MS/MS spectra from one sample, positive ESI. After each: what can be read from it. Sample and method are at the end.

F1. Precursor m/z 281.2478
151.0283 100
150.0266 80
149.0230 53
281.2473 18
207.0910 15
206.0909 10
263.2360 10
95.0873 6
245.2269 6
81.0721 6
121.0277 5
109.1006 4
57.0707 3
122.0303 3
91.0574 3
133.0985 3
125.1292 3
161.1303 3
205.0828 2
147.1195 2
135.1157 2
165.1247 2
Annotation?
Ion formula probably C18H33O2+. Another ion of the same compound would help confirm this. Some main peaks are unassigned, so the spectrum may be mixed. RT 194 s.

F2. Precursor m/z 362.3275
327.2898 100 C20H39O3+ (H2O + NH3 lost)
345.3004 50 C20H41O4+ (NH3 lost)
253.2523 31 C17H33O+
362.3264 10 C20H44NO4+ precursor
57.0728 8
95.0866 7 C7H11+
271.2628 7 C17H35O2+ (C3H9NO2 lost)
71.0872 7
85.1025 5 C6H13+
109.1016 4
123.1169 4
81.0713 4
83.0871 3
97.1021 3
137.1324 2
235.2421 2
Best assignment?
Likely the lipid MG 17:0 (C20H40O4, [M+NH4]+). (p = 0.83). RT 194 s.

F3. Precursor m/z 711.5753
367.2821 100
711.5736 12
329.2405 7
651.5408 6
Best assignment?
Likely the lipid MG 17:0 (C20H40O4, [2M+Na]+). Another ion of the same compound would help confirm this. (p = 0.77). RT 195 s.

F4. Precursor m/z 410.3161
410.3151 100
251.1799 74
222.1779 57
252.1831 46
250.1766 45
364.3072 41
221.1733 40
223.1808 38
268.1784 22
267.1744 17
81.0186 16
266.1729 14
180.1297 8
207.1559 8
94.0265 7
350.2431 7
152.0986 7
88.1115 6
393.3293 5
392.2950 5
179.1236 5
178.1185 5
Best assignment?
Fragments with one fitting formula: 88.1115 C5H14N+. RT 200 s.

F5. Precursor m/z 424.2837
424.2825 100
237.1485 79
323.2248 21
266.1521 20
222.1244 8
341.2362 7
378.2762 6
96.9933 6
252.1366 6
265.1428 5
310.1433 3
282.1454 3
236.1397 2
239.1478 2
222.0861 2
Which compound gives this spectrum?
Ranked ion formulas (unconfirmed): C20H43NO6P+ (85% of fragment height). RT 200 s.

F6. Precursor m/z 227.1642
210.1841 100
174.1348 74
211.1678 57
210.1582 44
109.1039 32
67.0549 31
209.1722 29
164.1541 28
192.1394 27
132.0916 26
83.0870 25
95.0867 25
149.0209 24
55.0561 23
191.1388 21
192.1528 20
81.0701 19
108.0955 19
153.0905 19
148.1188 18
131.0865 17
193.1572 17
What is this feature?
The ion is C13H23O3+. Another ion of the same compound would help confirm this. RT 201 s.

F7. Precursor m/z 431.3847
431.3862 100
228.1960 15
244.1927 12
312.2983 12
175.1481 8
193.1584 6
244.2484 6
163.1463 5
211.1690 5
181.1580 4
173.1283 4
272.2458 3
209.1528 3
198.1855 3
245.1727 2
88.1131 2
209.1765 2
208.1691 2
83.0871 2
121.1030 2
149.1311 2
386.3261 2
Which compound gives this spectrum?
Ion formula probably C29H51O2+. This scan alone may not settle the call. RT 202 s.

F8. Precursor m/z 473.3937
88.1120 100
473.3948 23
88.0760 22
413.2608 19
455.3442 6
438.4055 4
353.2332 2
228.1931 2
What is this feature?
Fragments with one fitting formula: 88.1120 C5H14N+, 88.0760 C4H10NO+. RT 203 s.

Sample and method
Sample origin: Homo sapiens
Preparation in this study: Serum lipid extraction.
Method: LC-QTOF positive mode
Clinical group: benign multiple sclerosis
Material: serum
Dataset: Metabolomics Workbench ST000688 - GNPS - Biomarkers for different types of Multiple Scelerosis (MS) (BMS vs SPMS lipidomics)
